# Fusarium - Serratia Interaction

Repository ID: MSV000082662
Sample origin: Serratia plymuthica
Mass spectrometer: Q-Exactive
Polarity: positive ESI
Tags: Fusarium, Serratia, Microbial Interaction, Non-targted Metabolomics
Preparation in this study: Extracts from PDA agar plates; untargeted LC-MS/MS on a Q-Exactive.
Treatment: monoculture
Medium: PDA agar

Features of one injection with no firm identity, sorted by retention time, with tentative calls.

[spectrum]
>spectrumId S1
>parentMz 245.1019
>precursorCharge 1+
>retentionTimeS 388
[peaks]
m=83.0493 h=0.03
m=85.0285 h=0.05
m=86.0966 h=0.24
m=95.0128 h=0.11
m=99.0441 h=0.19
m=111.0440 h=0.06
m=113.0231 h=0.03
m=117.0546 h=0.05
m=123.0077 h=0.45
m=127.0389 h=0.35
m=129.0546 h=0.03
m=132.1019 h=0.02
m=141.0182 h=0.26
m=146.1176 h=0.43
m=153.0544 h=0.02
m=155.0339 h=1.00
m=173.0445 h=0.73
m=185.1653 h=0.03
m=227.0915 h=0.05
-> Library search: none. No formula scored well. Precursor loses C6H10O4 to 99.0441. Low-mass fragments fit 95.0128 C5H3O2+, 86.0966 C5H12N+. Often a marker: 86.0966 (leucine or isoleucine immonium); isomers are possible.

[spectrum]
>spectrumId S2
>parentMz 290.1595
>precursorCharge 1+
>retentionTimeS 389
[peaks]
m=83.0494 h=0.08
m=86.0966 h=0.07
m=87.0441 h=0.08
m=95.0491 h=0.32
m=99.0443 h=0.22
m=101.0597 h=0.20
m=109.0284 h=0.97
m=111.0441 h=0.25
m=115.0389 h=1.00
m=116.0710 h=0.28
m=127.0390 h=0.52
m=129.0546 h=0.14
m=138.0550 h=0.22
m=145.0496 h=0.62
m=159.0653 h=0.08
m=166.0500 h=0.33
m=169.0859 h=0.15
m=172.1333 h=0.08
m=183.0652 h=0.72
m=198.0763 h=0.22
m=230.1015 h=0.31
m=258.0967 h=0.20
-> Best ion formula, uncertain: C13H24NO6+. This scan alone may not settle the call.
Assigned peaks: m/z 83.0494 C5H7O+; m/z 87.0441 C4H7O2+; m/z 95.0491 C6H7O+; m/z 99.0443 C5H7O2+; m/z 101.0597 C5H9O2+; m/z 109.0284 C6H5O2+; m/z 111.0441 C6H7O2+; m/z 115.0389 C5H7O3+; m/z 127.0390 C6H7O3+; m/z 129.0546 C6H9O3+; m/z 145.0496 C6H9O4+; m/z 159.0653 C7H11O4+; m/z 169.0859 C9H13O3+; m/z 172.1333 C9H18NO2+; m/z 230.1015 C10H16NO5+

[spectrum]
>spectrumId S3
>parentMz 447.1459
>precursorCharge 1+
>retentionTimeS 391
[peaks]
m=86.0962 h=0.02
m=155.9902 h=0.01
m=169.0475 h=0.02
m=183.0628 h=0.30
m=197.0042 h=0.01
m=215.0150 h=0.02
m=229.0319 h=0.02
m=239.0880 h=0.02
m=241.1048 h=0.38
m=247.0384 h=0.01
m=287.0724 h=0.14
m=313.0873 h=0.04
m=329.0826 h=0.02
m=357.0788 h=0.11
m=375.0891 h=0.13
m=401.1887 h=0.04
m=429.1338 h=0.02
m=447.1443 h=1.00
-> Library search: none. No formula scored well.

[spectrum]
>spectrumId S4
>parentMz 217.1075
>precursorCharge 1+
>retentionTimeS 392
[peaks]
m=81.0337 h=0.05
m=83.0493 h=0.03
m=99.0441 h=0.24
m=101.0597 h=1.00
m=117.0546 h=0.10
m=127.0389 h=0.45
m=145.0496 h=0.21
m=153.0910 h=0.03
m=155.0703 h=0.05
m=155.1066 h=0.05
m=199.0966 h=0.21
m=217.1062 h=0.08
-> Best ion formula, uncertain: C10H17O5+.
Assigned peaks: m/z 81.0337 C5H5O+; m/z 99.0441 C5H7O2+; m/z 101.0597 C5H9O2+; m/z 117.0546 C5H9O3+; m/z 127.0389 C6H7O3+; m/z 145.0496 C6H9O4+; m/z 155.0703 C8H11O3+; m/z 155.1066 C9H15O2+; m/z 199.0966 C10H15O4+; m/z 217.1062 C10H17O5+ (precursor)

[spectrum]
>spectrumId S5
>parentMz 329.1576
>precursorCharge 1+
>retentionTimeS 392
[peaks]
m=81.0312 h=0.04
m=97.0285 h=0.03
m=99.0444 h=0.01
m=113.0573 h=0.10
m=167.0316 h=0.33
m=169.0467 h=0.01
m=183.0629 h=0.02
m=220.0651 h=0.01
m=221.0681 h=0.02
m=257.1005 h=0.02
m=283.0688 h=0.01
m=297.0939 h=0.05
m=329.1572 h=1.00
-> Best ion formula, uncertain: C14H26NaO7+.
Assigned peaks: m/z 81.0312 C3H6NaO+; m/z 97.0285 C5H5O2+; m/z 113.0573 C4H10NaO2+; m/z 167.0316 C6H8NaO4+; m/z 183.0629 C7H12NaO4+; m/z 257.1005 C10H18NaO6+; m/z 329.1572 C14H26NaO7+ (precursor)

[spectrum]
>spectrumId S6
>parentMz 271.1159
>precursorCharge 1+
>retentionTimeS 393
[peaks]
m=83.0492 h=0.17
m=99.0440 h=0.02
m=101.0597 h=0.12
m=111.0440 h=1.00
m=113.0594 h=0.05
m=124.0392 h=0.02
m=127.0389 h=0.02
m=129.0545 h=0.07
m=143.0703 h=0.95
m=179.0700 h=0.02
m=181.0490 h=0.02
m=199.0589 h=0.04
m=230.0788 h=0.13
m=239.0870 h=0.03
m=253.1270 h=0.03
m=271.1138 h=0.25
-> Best ion formula, uncertain: C13H19O6+.
Assigned peaks: m/z 83.0492 C5H7O+; m/z 101.0597 C5H9O2+; m/z 111.0440 C6H7O2+; m/z 113.0594 C6H9O2+; m/z 129.0545 C6H9O3+; m/z 143.0703 C7H11O3+; m/z 230.0788 C10H14O6+•

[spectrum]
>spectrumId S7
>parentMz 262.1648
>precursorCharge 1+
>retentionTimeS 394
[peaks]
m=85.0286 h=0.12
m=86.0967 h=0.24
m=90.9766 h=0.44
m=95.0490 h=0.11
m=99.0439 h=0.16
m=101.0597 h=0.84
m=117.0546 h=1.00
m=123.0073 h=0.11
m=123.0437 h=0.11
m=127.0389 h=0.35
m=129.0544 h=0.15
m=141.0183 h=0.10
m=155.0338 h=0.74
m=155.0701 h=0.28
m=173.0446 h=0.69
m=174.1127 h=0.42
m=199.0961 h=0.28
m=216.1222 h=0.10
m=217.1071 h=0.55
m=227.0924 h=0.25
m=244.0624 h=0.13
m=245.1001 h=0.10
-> Best ion formula, uncertain: C12H24NO5+.
Assigned peaks: m/z 85.0286 C4H5O2+; m/z 86.0967 C5H12N+; m/z 95.0490 C6H7O+; m/z 99.0439 C5H7O2+; m/z 101.0597 C5H9O2+; m/z 117.0546 C5H9O3+; m/z 123.0437 C7H7O2+; m/z 127.0389 C6H7O3+; m/z 129.0544 C6H9O3+; m/z 141.0183 C6H5O4+; m/z 174.1127 C8H16NO3+; m/z 199.0961 C10H15O4+; m/z 216.1222 C10H18NO4+; m/z 217.1071 C10H17O5+

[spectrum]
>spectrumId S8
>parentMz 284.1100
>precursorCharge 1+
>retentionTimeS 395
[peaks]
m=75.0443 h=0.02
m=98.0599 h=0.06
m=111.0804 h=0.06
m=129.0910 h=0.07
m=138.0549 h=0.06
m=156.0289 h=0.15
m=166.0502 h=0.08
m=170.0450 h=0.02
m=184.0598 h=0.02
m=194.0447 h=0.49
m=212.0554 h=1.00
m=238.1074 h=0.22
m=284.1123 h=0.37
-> The ion is C11H19NNaO6+. Another ion of the same compound would help confirm this.

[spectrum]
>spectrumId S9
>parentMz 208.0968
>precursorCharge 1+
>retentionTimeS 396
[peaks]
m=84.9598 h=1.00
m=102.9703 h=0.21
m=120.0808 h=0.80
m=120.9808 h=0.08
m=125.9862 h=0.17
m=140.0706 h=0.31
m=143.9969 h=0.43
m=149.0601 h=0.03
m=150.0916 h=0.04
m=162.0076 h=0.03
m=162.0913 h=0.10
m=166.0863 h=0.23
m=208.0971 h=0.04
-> N-acetylphenylalanine, CC(=O)NC(Cc1ccccc1)C(=O)O; C11H13NO3, [M+H]+. No standard was run. Much of the strong signal is not assigned to this ion.

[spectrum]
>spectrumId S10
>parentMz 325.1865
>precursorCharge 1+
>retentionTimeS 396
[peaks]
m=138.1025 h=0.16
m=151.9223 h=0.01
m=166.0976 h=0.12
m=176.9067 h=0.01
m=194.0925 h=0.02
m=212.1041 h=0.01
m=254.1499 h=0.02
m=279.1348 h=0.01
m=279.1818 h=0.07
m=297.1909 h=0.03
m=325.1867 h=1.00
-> C15H25N4O4+; most likely C15H24N4O4 as [M+H]+. No structure assigned. Class: Carboxylic acids and derivatives.
Assigned peaks: m/z 138.1025 C7H12N3+; m/z 166.0976 C8H12N3O+; m/z 194.0925 C9H12N3O2+; m/z 254.1499 C12H20N3O3+; m/z 279.1348 C14H19N2O4+; m/z 279.1818 C14H23N4O2+; m/z 297.1909 C14H25N4O3+; m/z 325.1867 C15H25N4O4+ (precursor)

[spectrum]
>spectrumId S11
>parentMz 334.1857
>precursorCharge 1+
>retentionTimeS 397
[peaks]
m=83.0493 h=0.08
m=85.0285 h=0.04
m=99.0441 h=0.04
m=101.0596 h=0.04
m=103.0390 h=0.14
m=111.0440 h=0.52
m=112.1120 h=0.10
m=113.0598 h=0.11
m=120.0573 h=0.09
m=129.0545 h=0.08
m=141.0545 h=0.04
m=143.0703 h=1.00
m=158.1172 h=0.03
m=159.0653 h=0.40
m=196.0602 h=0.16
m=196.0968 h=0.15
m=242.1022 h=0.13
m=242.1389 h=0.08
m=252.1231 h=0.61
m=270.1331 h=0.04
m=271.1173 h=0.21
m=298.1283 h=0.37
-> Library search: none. Formula candidates: C15H28NO7+ (79% of fragment height). Low-mass fragments fit 113.0598 C6H9O2+, 112.1120 C7H14N+, 103.0390 C4H7O3+, 83.0493 C5H7O+.

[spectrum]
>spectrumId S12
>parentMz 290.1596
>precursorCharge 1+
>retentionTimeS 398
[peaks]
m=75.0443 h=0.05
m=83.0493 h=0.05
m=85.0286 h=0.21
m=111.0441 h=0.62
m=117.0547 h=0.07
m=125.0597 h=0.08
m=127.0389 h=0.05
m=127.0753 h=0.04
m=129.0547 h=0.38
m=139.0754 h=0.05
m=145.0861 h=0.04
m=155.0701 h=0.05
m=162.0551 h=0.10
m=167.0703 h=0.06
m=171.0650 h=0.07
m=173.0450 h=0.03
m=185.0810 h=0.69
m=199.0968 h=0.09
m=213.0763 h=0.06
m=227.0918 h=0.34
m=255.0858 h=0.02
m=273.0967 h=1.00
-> C13H24NO6+; most likely C13H20O6 as [M+NH4]+. No structure assigned.
Assigned peaks: m/z 75.0443 C3H7O2+; m/z 83.0493 C5H7O+; m/z 85.0286 C4H5O2+; m/z 111.0441 C6H7O2+; m/z 117.0547 C5H9O3+; m/z 125.0597 C7H9O2+; m/z 127.0389 C6H7O3+; m/z 127.0753 C7H11O2+; m/z 129.0547 C6H9O3+; m/z 139.0754 C8H11O2+; m/z 155.0701 C8H11O3+; m/z 171.0650 C8H11O4+; m/z 185.0810 C9H13O4+; m/z 199.0968 C10H15O4+; m/z 213.0763 C10H13O5+; m/z 227.0918 C11H15O5+

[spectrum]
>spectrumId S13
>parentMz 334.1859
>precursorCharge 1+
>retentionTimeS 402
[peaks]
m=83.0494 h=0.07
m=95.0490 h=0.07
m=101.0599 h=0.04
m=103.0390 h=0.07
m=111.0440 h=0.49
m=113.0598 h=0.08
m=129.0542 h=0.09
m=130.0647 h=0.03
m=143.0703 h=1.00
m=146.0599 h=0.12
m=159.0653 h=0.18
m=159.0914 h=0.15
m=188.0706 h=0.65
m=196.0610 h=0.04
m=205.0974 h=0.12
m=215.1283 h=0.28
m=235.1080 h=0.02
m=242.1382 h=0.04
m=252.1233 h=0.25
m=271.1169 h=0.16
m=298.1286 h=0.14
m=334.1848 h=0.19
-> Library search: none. No formula scored well. Low-mass fragments fit 159.0914 C10H11N2+, 113.0598 C6H9O2+, 103.0390 C4H7O3+, 83.0494 C5H7O+.

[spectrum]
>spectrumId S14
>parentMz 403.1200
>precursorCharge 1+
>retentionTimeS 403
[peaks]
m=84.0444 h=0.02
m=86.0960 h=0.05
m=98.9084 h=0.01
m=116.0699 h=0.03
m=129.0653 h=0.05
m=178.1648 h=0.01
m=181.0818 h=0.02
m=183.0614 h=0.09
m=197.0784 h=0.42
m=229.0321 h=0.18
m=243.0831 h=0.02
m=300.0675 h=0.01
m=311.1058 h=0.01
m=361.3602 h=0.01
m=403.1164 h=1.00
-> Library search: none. No formula scored well. Low-mass fragments fit 129.0653 C5H9N2O2+, 116.0699 C5H10NO2+, 86.0960 C5H12N+, 84.0444 C4H6NO+.

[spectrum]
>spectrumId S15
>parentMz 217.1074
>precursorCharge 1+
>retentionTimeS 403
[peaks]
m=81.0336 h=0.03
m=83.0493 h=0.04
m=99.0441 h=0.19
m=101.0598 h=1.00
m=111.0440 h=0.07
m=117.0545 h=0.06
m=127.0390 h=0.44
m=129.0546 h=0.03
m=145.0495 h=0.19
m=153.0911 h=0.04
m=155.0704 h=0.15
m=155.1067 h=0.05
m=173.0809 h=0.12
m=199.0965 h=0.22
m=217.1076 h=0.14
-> Best ion formula, uncertain: C10H17O5+.
Assigned peaks: m/z 83.0493 C5H7O+; m/z 99.0441 C5H7O2+; m/z 101.0598 C5H9O2+; m/z 111.0440 C6H7O2+; m/z 117.0545 C5H9O3+; m/z 127.0390 C6H7O3+; m/z 145.0495 C6H9O4+; m/z 155.0704 C8H11O3+; m/z 155.1067 C9H15O2+; m/z 173.0809 C8H13O4+; m/z 199.0965 C10H15O4+; m/z 217.1076 C10H17O5+ (precursor)

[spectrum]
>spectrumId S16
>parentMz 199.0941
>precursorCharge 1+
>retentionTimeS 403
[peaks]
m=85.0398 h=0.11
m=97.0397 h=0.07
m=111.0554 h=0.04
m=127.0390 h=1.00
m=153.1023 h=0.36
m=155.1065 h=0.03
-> Best ion formula, uncertain: C8H16NaO4+.

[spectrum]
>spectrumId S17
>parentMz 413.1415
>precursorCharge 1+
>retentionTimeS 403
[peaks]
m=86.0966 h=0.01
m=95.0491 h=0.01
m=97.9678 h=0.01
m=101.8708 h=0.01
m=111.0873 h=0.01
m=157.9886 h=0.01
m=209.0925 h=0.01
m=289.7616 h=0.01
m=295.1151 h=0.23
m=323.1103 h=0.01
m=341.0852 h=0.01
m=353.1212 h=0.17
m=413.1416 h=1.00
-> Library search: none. No formula scored well. Precursor loses C2H4O2 to 353.1212.

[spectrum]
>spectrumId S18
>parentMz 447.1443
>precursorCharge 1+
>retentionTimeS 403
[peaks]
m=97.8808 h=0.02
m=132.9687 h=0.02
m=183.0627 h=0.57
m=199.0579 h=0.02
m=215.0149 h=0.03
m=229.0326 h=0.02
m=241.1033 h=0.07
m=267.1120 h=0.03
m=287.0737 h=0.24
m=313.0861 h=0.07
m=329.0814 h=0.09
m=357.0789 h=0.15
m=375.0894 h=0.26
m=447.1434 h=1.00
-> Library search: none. No formula scored well.

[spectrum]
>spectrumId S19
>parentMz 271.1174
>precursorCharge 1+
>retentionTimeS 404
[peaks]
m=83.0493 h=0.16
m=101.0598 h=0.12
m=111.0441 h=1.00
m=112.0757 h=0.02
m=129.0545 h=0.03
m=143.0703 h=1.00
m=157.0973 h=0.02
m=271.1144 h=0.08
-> Best ion formula, uncertain: C13H19O6+.
Assigned peaks: m/z 83.0493 C5H7O+; m/z 101.0598 C5H9O2+; m/z 111.0441 C6H7O2+; m/z 143.0703 C7H11O3+

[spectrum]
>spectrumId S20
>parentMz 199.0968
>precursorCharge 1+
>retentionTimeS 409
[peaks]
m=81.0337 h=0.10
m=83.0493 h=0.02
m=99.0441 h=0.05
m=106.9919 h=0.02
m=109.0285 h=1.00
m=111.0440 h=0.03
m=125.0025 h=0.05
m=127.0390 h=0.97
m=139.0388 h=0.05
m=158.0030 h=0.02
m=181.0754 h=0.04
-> Best ion formula, uncertain: C10H15O4+.
Assigned peaks: m/z 81.0337 C5H5O+; m/z 99.0441 C5H7O2+; m/z 109.0285 C6H5O2+; m/z 127.0390 C6H7O3+; m/z 139.0388 C7H7O3+

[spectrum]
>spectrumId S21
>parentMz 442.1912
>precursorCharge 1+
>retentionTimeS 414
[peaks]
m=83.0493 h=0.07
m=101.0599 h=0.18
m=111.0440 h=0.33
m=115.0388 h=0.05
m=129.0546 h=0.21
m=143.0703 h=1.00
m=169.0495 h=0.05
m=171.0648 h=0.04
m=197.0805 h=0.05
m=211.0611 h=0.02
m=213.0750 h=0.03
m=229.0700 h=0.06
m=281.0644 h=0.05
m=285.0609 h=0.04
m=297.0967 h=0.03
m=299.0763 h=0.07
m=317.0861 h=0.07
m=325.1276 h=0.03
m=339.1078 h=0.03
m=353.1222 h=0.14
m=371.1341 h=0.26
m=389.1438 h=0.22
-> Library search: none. No formula scored well. Low-mass fragments fit 143.0703 C7H11O3+, 101.0599 C5H9O2+, 83.0493 C5H7O+.

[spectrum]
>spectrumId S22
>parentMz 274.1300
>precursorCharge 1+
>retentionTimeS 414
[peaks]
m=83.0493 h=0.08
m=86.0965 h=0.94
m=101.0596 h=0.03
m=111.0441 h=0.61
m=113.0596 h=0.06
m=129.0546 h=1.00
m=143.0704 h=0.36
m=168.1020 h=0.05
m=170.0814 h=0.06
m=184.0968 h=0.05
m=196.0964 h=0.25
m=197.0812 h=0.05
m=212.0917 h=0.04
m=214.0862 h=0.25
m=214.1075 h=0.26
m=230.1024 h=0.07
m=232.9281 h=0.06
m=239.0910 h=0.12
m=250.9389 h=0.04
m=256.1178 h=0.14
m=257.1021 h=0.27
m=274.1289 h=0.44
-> Best ion formula, uncertain: C12H20NO6+.
Assigned peaks: m/z 83.0493 C5H7O+; m/z 86.0965 C5H12N+; m/z 111.0441 C6H7O2+; m/z 113.0596 C6H9O2+; m/z 129.0546 C6H9O3+; m/z 143.0704 C7H11O3+; m/z 168.1020 C9H14NO2+; m/z 170.0814 C8H12NO3+; m/z 184.0968 C9H14NO3+; m/z 196.0964 C10H14NO3+; m/z 197.0812 C10H13O4+; m/z 212.0917 C10H14NO4+; m/z 214.1075 C10H16NO4+; m/z 230.1024 C10H16NO5+; m/z 239.0910 C12H15O5+; m/z 256.1178 C12H18NO5+; m/z 257.1021 C12H17O6+; m/z 274.1289 C12H20NO6+ (precursor)
